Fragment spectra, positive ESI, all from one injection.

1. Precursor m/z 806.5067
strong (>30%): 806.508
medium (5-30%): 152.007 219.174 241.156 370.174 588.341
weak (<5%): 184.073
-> Tentatively CC(C)Cc1cc(Cn2c(=O)n(Cc3cc(CC(C)C)c(O)c(C(C)(C)C)c3)c(=O)n(Cc3cc(CC(C)C)c(O)c(C(C)(C)C)c3)c2=O)cc(C(C)(C)C)c1O or a related isomer (C48H69N3O6, [M+Na]+). Likely class: Benzene and substituted derivatives. Elutes at 2472 s.
Peaks: m/z 806.508 precursor | m/z 588.341 C33H47N3NaO5+ | m/z 370.174 C18H25N3NaO4+ | m/z 241.156 C15H22NaO+ | m/z 219.174 C15H23O+ | m/z 184.073 C10H11NNaO+ | m/z 152.007 C3H3N3NaO3+
Possible structures for C48H69N3O6 [M+Na]+ (probability): Irganox 3114, CC(C)(C)c1cc(Cn2c(=O)n(Cc3cc(C(C)(C)C)c(O)c(C(C)(C)C)c3)c(=O)n(Cc3cc(C(C)(C)C)c(O)c(C(C)(C)C)c3)c2=O)cc(C(C)(C)C)c1O, p=30% | CC(C)Cc1cc(Cn2c(=O)n(Cc3cc(CC(C)C)c(O)c(C(C)(C)C)c3)c(=O)n(Cc3cc(CC(C)C)c(O)c(C(C)(C)C)c3)c2=O)cc(C(C)(C)C)c1O, p=3% | other, p=67%

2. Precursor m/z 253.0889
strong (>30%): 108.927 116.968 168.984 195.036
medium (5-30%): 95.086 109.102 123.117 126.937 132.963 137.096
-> Fragments with one fitting formula: 137.096 C9H13O+, 123.117 C9H15+, 109.102 C8H13+, 95.086 C7H11+. Elutes at 2474 s.

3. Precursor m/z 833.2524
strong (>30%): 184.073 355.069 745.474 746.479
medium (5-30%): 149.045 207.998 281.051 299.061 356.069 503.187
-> Fragments with one fitting formula: 149.045 C5H9O5+. Elutes at 2214 s.

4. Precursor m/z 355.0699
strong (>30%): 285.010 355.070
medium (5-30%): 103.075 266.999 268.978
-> Likely siloxane background ion. Elutes at 2237 s.

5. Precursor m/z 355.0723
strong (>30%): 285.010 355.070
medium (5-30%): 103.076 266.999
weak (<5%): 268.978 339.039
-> Likely siloxane background ion. Elutes at 2145 s.

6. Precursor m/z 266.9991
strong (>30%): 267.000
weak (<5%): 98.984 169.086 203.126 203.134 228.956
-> Likely inorganic or metal-containing ion. A better scan would help confirm this. Elutes at 2400 s.

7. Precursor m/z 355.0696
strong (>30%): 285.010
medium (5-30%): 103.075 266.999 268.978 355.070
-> Likely siloxane background ion. Elutes at 2401 s.

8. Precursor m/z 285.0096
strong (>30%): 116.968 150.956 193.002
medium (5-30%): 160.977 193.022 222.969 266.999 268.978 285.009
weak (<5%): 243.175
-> Likely inorganic or metal-containing ion. Elutes at 2347 s.

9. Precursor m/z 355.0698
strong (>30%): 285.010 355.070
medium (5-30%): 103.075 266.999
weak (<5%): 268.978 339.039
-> Likely siloxane background ion. Elutes at 2554 s.

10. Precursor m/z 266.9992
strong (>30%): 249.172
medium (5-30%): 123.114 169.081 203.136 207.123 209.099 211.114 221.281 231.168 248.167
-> Likely inorganic or metal-containing ion. A better scan would help confirm this. Elutes at 2338 s.

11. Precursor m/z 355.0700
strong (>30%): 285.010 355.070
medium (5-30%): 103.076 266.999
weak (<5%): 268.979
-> Likely siloxane background ion. Elutes at 2335 s.

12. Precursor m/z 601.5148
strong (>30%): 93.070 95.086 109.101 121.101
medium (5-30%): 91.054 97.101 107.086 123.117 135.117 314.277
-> Candidate ion formulas, none certain: C34H69N2O6+ (89% of fragment height). If right, neutral C34H65NO6, [M+NH4]+. If C34H69N2O6+: fragments: 135.117 C10H15+, 123.117 C9H15+, 121.101 C9H13+, 109.101 C8H13+, 107.086 C8H11+, 97.101 C7H13+, 95.086 C7H11+, 93.070 C7H9+, 91.054 C7H7+. Elutes at 2504 s.

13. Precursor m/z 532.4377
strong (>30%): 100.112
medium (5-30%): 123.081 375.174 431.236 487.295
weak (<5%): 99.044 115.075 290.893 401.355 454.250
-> Candidate ion formulas, none certain: C30H62NO4S+ (36% of fragment height). Fragments with one fitting formula: 123.081 C8H11O+, 100.112 C6H14N+. Elutes at 2279 s.

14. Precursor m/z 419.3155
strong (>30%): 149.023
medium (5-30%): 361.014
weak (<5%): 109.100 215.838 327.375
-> Ion C26H43O4+, likely [M+H]+ of C26H42O4; structure open. Likely class: Benzene and substituted derivatives. Elutes at 2368 s.
Peaks: m/z 149.023 C8H5O3+
Possible structures for C26H42O4 [M+H]+ (probability): Diisononyl phthalate, CC(C)CCCCCCOC(=O)c1ccccc1C(=O)OCCCCCCC(C)C, p=29% | Octyl decyl phthalate, CCCCCCCCCCOC(=O)c1ccccc1C(=O)OCCCCCCCC, p=6% | 2-O-(5-methylhexyl) 1-O-undecyl benzene-1,2-dicarboxylate, CCCCCCCCCCCOC(=O)c1ccccc1C(=O)OCCCCC(C)C, p=5% | 1-O-dodecyl 2-O-(4-methylpentyl) benzene-1,2-dicarboxylate, CCCCCCCCCCCCOC(=O)c1ccccc1C(=O)OCCCC(C)C, p=4% | Dinonyl phthalate, CCCCCCCCCOC(=O)c1ccccc1C(=O)OCCCCCCCCC, p=4% | other, p=52%

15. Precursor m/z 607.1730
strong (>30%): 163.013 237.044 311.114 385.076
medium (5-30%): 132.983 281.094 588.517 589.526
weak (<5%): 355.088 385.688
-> Candidate ion formulas, none certain: C31H31N2O9S+ (73% of fragment height). Elutes at 2356 s.

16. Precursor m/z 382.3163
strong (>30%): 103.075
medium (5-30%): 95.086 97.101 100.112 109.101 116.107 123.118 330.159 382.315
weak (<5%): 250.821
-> Fragments with one fitting formula: 109.101 C8H13+, 103.075 C5H11O2+, 100.112 C6H14N+, 97.101 C7H13+, 95.086 C7H11+. Elutes at 2217 s.

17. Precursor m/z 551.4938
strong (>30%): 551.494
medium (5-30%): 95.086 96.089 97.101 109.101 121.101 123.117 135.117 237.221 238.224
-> Fragments with one fitting formula: 135.117 C10H15+, 123.117 C9H15+, 121.101 C9H13+, 109.101 C8H13+, 97.101 C7H13+, 95.086 C7H11+. Elutes at 2448 s.

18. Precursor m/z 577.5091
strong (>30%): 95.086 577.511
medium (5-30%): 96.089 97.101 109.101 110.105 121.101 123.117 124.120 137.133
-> Fragments with one fitting formula: 137.133 C10H17+, 123.117 C9H15+, 121.101 C9H13+, 109.101 C8H13+, 97.101 C7H13+, 95.086 C7H11+. Elutes at 2522 s.

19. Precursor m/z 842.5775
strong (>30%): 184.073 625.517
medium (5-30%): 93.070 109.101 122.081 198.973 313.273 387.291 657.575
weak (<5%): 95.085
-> Fragments with one fitting formula: 122.081 C4H12NO3+, 109.101 C8H13+, 93.070 C7H9+. Elutes at 2524 s.

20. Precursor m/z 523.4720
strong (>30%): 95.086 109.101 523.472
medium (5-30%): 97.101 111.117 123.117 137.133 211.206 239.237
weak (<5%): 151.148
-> Tentative composition C33H63O4+. Elutes at 2321 s.
Peaks: m/z 523.472 precursor | m/z 239.237 C16H31O+ | m/z 211.206 C14H27O+ | m/z 151.148 C11H19+ | m/z 137.133 C10H17+ | m/z 123.117 C9H15+ | m/z 111.117 C8H15+ | m/z 109.101 C8H13+ | m/z 97.101 C7H13+ | m/z 95.086 C7H11+

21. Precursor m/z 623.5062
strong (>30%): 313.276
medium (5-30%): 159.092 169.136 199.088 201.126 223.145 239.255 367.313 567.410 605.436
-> Fragments with one fitting formula: 159.092 C10H11N2+. Elutes at 2501 s.

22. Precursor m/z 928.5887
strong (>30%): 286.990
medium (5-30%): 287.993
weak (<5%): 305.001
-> Tentative composition C49H87NO13P+. A better scan would help confirm this. Elutes at 2349 s.

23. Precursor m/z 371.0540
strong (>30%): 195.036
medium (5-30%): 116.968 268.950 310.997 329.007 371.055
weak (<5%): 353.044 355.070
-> Likely metal adduct ion. A better scan would help confirm this. Elutes at 2138 s.

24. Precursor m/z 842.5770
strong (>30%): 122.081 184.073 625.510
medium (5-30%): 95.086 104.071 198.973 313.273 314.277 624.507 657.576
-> Fragments with one fitting formula: 122.081 C4H12NO3+, 104.071 C4H10NO2+, 95.086 C7H11+. Elutes at 2452 s.

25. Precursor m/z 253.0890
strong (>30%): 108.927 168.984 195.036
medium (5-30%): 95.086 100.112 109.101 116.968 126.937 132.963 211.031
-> Fragments with one fitting formula: 109.101 C8H13+, 95.086 C7H11+. Elutes at 2267 s.

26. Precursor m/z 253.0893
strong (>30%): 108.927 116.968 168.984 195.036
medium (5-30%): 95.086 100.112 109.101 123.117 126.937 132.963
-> Fragments with one fitting formula: 123.117 C9H15+, 109.101 C8H13+, 95.086 C7H11+. Elutes at 2200 s.

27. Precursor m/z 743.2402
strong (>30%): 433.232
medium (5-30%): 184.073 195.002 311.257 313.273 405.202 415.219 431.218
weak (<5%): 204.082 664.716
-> Tentative composition C33H43O19+. A better scan would help confirm this. Elutes at 2198 s.

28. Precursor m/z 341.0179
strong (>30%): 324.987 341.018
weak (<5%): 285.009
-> Candidate ion formulas, none certain: C10H15O9P2+ (74% of fragment height). Elutes at 2345 s.

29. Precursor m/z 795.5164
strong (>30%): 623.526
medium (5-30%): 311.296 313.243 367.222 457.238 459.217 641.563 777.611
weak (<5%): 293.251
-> Ion C44H76O10P+, likely [M+H-H2O]+ of C44H77O11P; structure open. Likely class: Glycerophospholipids. A better scan would help confirm this. Elutes at 2414 s.
Peaks: m/z 623.526 C38H71O6+

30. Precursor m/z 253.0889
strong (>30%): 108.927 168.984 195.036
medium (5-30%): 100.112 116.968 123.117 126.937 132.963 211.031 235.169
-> Fragments with one fitting formula: 123.117 C9H15+. Elutes at 2361 s.

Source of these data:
Source: Mus musculus
Instrument: LTQ Orbitrap Velos Pro
Material: lung
Time: 2 days
Method: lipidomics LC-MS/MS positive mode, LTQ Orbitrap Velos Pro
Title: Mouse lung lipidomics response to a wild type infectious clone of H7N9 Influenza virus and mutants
